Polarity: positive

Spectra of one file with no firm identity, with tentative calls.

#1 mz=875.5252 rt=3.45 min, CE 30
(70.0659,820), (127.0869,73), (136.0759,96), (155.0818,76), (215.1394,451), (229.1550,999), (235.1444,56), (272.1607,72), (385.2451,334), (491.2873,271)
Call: By mass alone: 155.0818 C7H11N2O2+, 136.0759 C8H10NO+, 127.0869 C6H11N2O+.

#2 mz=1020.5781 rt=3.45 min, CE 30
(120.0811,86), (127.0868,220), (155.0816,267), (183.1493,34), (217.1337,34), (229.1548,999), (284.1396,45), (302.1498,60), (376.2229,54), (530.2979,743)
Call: By mass alone: 155.0816 C7H11N2O2+, 127.0868 C6H11N2O+, 120.0811 C8H10N+.

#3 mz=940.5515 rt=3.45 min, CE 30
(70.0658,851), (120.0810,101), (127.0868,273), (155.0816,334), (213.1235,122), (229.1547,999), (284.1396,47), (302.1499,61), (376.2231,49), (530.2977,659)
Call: By mass alone: 155.0816 C7H11N2O2+, 127.0868 C6H11N2O+, 120.0810 C8H10N+.

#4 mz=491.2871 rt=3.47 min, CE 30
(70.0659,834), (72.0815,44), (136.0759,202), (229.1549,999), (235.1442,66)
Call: Tentative composition C25H39N4O6+. Estimated probability 0.89.
Peak formulas, by exact mass: 70.0659 = C4H8N+ | 72.0815 = C4H10N+ | 136.0759 = C8H10NO+ | 229.1549 = C11H21N2O3+ | 235.1442 = C13H19N2O2+

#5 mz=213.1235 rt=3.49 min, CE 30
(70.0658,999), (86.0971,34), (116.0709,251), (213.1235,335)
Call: [M+H]+ of C10H16N2O3; a weak lead is Pro-Pro, O=C(O)C1CCCN1C(=O)C1CCCN1 or something close to it. Likely class: Carboxylic acids and derivatives. Estimated probability 0.60.
Peak formulas, by exact mass: 70.0658 = C4H8N+ (C6H9NO3 lost) | 116.0709 = C5H10NO2+ (C5H7NO lost) | 213.1235 = precursor
Possible structures for C10H16N2O3 [M+H]+ (probability): 60% Pro-Pro, O=C(O)C1CCCN1C(=O)C1CCCN1 | 40% other

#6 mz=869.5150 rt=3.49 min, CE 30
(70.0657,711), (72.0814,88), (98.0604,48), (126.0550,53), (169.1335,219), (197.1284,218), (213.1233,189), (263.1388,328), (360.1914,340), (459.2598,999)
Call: By mass alone: 169.1335 C9H17N2O+, 126.0550 C6H8NO2+.

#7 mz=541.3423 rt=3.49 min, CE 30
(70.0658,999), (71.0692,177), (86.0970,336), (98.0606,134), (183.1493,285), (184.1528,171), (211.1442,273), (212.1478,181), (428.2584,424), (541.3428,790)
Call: [M+H]+ of C26H45N5O7; a weak lead is CCC(C)C(N)C(=O)N1CCCC1C(=O)N1CCCC1C(=O)NC(CC(C)C)C(=O)NC(C(=O)O)C(C)O or something close to it. Likely class: Polypeptides. What was isolated is the M+1 isotope of that ion. Estimated probability 0.52.

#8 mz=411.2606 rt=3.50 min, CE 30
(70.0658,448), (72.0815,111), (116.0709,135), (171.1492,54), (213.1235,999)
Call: Likely CC(C)C(N)C(=O)NC(C(=O)N1CCCC1C(=O)N1CCCC1C(=O)O)C(C)C or a close isomer (C20H34N4O5, [M+H]+). Likely class: Polypeptides. Estimated probability 0.76.
Peak formulas, by exact mass: 70.0658 = C4H8N+ | 72.0815 = C4H10N+ | 116.0709 = C5H10NO2+ | 171.1492 = C9H19N2O+ | 213.1235 = C10H17N2O3+ (C10H18N2O2 lost)
Possible structures for C20H34N4O5 [M+H]+ (probability): 76% CC(C)C(N)C(=O)NC(C(=O)N1CCCC1C(=O)N1CCCC1C(=O)O)C(C)C | 24% other
